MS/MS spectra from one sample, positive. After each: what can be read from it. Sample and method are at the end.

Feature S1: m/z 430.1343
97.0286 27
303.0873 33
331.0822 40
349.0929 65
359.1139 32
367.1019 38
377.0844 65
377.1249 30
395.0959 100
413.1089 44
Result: Likely formula C18H20O11 ([M+NH4]+, ion C18H24NO11+). (p = 0.96). RT 68 s.
Peak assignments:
97.0286 C5H5O2+
303.0873 C16H15O6+
331.0822 C17H15O7+
349.0929 C17H17O8+
367.1019 C17H19O9+
413.1089 C18H21O11+

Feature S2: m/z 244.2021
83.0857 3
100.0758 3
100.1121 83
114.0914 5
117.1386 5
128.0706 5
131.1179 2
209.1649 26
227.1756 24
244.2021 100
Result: [M+H]+ of C12H25N3O2; best candidate, uncertain: N'-(6-aminohexyl)hexanediamide, NCCCCCCNC(=O)CCCCC(N)=O. (p = 0.52). RT 72 s.
Peak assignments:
100.1121 C6H14N+
114.0914 C6H12NO+
117.1386 C6H17N2+
128.0706 C6H10NO2+
209.1649 C12H21N2O+
227.1756 C12H23N2O2+
244.2021 precursor
Ranked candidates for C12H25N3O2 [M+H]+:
52% N'-(6-aminohexyl)hexanediamide, NCCCCCCNC(=O)CCCCC(N)=O
48% other

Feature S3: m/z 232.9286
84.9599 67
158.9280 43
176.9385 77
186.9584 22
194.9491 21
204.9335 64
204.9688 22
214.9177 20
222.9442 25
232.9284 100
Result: Reads as inorganic or metal-containing ion. (p = 0.80). RT 49 s.

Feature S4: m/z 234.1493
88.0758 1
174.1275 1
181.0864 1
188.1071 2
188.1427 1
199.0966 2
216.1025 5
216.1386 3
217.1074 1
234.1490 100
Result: Ion formula C14H20NO2+; adduct and structure open. (p = 0.93). RT 43 s.
Peak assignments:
88.0758 C4H10NO+
174.1275 C12H16N+
188.1071 C12H14NO+
188.1427 C13H18N+
216.1386 C14H18NO+
234.1490 precursor

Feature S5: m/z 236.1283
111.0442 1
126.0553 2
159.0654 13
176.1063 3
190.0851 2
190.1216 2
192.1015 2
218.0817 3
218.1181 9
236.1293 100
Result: Likely formula C13H17NO3 ([M+H]+, ion C13H18NO3+). RT 66 s.

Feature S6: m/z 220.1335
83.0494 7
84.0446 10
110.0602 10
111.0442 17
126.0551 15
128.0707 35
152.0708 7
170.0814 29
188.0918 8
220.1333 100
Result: Likely formula C13H17NO2 ([M+H]+, ion C13H18NO2+). (p = 0.80). RT 61 s.
Peak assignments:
83.0494 C5H7O+
84.0446 C4H6NO+
110.0602 C6H8NO+
111.0442 C6H7O2+
126.0551 C6H8NO2+
128.0707 C6H10NO2+
152.0708 C8H10NO2+
220.1333 precursor

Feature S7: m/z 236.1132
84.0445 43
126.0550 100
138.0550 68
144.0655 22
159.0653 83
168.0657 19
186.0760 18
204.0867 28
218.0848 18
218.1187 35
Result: Likely formula C9H17NO6 ([M+H]+, ion C9H18NO6+). (p = 0.87). RT 56 s.
Peak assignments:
84.0445 C4H6NO+
126.0550 C6H8NO2+
138.0550 C7H8NO2+
144.0655 C6H10NO3+
159.0653 C7H11O4+
168.0657 C8H10NO3+
186.0760 C8H12NO4+
204.0867 C8H14NO5+

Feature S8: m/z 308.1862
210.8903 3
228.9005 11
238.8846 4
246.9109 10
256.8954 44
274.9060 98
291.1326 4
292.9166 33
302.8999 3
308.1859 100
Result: Ion formula C17H26NO4+; adduct and structure open. A better scan would help confirm this. Some main peaks are unassigned, so the spectrum may be mixed. RT 51 s.

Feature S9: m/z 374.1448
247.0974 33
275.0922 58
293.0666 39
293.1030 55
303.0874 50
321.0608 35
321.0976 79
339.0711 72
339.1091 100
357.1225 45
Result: Likely formula C16H20O9 ([M+NH4]+, ion C16H24NO9+). (p = 0.97). RT 67 s.
Peak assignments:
247.0974 C14H15O4+
275.0922 C15H15O5+
293.0666 C14H13O7+
293.1030 C15H17O6+
303.0874 C16H15O6+
321.0976 C16H17O7+

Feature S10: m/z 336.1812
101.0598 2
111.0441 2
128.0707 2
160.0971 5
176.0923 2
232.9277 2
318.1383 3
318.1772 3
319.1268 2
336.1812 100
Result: Ion formula C18H26NO5+; adduct and structure open. A better scan would help confirm this. (p = 0.95). RT 50 s.
Peak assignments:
101.0598 C5H9O2+
111.0441 C6H7O2+
128.0707 C6H10NO2+
160.0971 C7H14NO3+
176.0923 C7H14NO4+
336.1812 precursor
Ranked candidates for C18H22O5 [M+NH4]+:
19% Zearalenone, CC1CCCC(=O)CCCC=Cc2cc(O)cc(O)c2C(=O)O1
6% Eurycolactone D, CC1CC(=O)C2(C)C1=CC(=O)C1(C)C3C(=O)OC(C3C)C(O)C21
75% other

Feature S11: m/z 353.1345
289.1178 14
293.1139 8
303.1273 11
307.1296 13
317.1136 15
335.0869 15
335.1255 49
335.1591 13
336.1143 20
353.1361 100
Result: Best ion formula, uncertain: C16H21N2O7+. (p = 0.85). RT 74 s.
Peak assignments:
289.1178 C15H17N2O4+
293.1139 C14H17N2O5+
307.1296 C15H19N2O5+
317.1136 C16H17N2O5+
353.1361 precursor

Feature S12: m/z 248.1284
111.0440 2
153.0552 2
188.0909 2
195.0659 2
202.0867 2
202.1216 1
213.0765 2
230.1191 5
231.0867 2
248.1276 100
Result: Best ion formula, uncertain: C14H18NO3+. (p = 0.87). RT 59 s.
Peak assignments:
111.0440 C6H7O2+
153.0552 C8H9O3+
202.0867 C12H12NO2+
248.1276 precursor

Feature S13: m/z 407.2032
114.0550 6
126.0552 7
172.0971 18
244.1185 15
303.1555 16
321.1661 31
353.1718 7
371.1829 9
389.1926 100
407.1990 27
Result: Neutral losses: H2O to 389.1926. Tentative formulas, best first: C17H31N2O9+ 0.70. The first would be C17H30N2O9 as [M+H]+. If C17H31N2O9+: peaks explained: 389.1926 C17H29N2O8+, 353.1718 C17H25N2O6+, 321.1661 C13H25N2O7+, 303.1555 C13H23N2O6+, 244.1185 C11H18NO5+, 172.0971 C8H14NO3+, 126.0552 C6H8NO2+, 114.0550 C5H8NO2+. RT 55 s.

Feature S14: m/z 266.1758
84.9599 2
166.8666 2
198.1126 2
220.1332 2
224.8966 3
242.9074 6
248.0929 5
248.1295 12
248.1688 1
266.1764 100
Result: Ion formula C15H24NO3+; adduct and structure open. A better scan would help confirm this. RT 46 s.

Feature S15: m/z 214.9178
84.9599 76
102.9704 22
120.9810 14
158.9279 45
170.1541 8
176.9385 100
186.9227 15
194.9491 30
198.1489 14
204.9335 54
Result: Reads as inorganic or metal-containing ion. (p = 0.80). RT 53 s.

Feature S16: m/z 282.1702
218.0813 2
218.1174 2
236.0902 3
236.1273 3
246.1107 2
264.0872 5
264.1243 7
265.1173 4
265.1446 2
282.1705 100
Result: Best ion formula, uncertain: C15H24NO4+. A better scan would help confirm this. (p = 0.89). RT 71 s.
Peak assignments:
218.1174 C13H16NO2+
236.1273 C13H18NO3+
265.1446 C15H21O4+
282.1705 precursor

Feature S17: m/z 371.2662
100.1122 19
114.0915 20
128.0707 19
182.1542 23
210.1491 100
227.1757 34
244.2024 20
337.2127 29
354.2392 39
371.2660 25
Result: [M+H]+ of C18H34N4O4, probably N'-[6-[(6-amino-6-oxohexanoyl)amino]hexyl]hexanediamide, NC(=O)CCCCC(=O)NCCCCCCNC(=O)CCCCC(N)=O. (p = 0.76). RT 45 s.
Peak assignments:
100.1122 C6H14N+
114.0915 C6H12NO+
128.0707 C6H10NO2+ from *C(=O)CCCCC(N)=O
182.1542 C11H20NO+
210.1491 C12H20NO2+
227.1757 C12H23N2O2+ from *CCCCCCNC(=O)CCCCC(N)=O
244.2024 C12H26N3O2+ from *NCCCCCCNC(=O)CCCCC(N)=O
354.2392 C18H32N3O4+
371.2660 precursor
Ranked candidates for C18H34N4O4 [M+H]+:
76% N'-[6-[(6-amino-6-oxohexanoyl)amino]hexyl]hexanediamide, NC(=O)CCCCC(=O)NCCCCCCNC(=O)CCCCC(N)=O
24% other

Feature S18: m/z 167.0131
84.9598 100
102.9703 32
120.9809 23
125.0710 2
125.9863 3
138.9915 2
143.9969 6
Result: Reads as inorganic or metal-containing ion. (p = 0.80). RT 48 s.

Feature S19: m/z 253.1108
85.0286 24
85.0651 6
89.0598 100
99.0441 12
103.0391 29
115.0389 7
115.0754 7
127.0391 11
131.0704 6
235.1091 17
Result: Low-mass fragments fit 131.0704 C6H11O3+, 115.0754 C6H11O2+, 103.0391 C4H7O3+, 89.0598 C4H9O2+, 85.0651 C5H9O+. Possible markers: 89.0598 (polyethylene glycol unit). RT 56 s.

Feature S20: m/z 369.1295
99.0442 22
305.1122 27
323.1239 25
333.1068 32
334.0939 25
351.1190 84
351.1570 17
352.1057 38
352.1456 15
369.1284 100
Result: Ion formula C16H21N2O8+; adduct and structure open. A better scan would help confirm this. RT 72 s.

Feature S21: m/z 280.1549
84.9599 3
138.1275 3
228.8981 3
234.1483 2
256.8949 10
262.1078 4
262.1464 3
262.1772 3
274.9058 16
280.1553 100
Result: Best ion formula, uncertain: C15H22NO4+. A better scan would help confirm this. RT 52 s.

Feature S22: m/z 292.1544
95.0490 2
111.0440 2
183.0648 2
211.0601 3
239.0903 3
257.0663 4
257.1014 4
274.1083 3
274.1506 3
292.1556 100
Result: Ion formula C16H22NO4+; adduct and structure open. (p = 0.97). RT 66 s.
Peak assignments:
95.0490 C6H7O+
111.0440 C6H7O2+
183.0648 C9H11O4+
292.1556 precursor

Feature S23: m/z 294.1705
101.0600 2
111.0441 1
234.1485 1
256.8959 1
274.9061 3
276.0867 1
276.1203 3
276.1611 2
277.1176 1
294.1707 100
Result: Best ion formula, uncertain: C16H24NO4+. RT 50 s.

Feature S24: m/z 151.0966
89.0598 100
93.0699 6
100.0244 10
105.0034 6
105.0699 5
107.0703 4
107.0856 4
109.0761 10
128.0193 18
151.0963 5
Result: [M+H]+ of C6H14O4, probably Triethylene glycol, OCCOCCOCCO. (p = 0.80). RT 67 s.
Peak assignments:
89.0598 C4H9O2+ from *CCOCCO
151.0963 precursor
Ranked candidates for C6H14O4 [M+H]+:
80% Triethylene glycol, OCCOCCOCCO
20% other

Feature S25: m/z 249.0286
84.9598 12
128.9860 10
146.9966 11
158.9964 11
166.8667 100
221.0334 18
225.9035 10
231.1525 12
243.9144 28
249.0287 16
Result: Likely calcium adduct ion: CaC7H13O7+. (p = 0.73). RT 53 s.

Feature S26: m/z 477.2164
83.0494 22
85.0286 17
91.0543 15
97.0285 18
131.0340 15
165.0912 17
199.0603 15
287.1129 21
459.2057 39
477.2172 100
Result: Neutral losses: H2O to 459.2057. Tentative formulas, best first: C22H39O7P2+ 0.78. The first would be C22H38O7P2 as [M+H]+. If C22H39O7P2+: main product ions: 459.2057 C22H37O6P2+, 165.0912 C10H13O2+, 131.0340 C5H7O4+, 97.0285 C5H5O2+, 91.0543 C7H7+, 85.0286 C4H5O2+, 83.0494 C5H7O+. RT 46 s.

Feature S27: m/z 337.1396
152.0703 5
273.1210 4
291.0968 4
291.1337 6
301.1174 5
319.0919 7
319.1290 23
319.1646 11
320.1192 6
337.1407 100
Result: Best ion formula, uncertain: C16H21N2O6+. A better scan would help confirm this. (p = 0.71). RT 66 s.
Peak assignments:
152.0703 C8H10NO2+
273.1210 C12H19NO6+•
291.0968 C14H15N2O5+
291.1337 C15H19N2O4+
319.1290 C16H19N2O5+
337.1407 precursor

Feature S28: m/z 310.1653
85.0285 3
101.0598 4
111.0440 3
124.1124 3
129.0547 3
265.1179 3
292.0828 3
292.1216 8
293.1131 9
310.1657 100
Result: Ion formula C16H24NO5+; adduct and structure open. Another ion of the same compound would help confirm this. (p = 0.93). RT 62 s.
Peak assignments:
85.0285 C4H5O2+
101.0598 C5H9O2+
111.0440 C6H7O2+
124.1124 C8H14N+
129.0547 C6H9O3+
310.1657 precursor

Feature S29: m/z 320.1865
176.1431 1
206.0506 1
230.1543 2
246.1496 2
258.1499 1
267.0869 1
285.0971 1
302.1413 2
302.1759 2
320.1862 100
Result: Likely formula C18H25NO4 ([M+H]+, ion C18H26NO4+). (p = 0.76). RT 44 s.
Peak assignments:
176.1431 C12H18N+
230.1543 C15H20NO+
246.1496 C15H20NO2+
258.1499 C16H20NO2+
302.1759 C18H24NO3+
320.1862 precursor
Ranked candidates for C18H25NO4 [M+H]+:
10% CC1=CC2(CCCCN3C(C4CC(C)C(=O)O4)CCC32)OC1=O
90% other

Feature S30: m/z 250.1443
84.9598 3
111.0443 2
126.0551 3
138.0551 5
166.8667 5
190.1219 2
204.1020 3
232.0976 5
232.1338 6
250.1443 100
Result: Best ion formula, uncertain: C14H20NO3+. (p = 0.73). RT 50 s.
Peak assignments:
111.0443 C6H7O2+
126.0551 C6H8NO2+
138.0551 C7H8NO2+
190.1219 C12H16NO+
204.1020 C12H14NO2+
232.1338 C14H18NO2+
250.1443 precursor

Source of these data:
Source given for the study: environmental samples
Acquired on: Q Exactive
Study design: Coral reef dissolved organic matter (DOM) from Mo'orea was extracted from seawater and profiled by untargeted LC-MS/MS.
Material: seawater DOM (PPL extract)
Setting: coral reef, Mo'orea
Method: Q Exactive LC-MS/MS, PPL extract
Title: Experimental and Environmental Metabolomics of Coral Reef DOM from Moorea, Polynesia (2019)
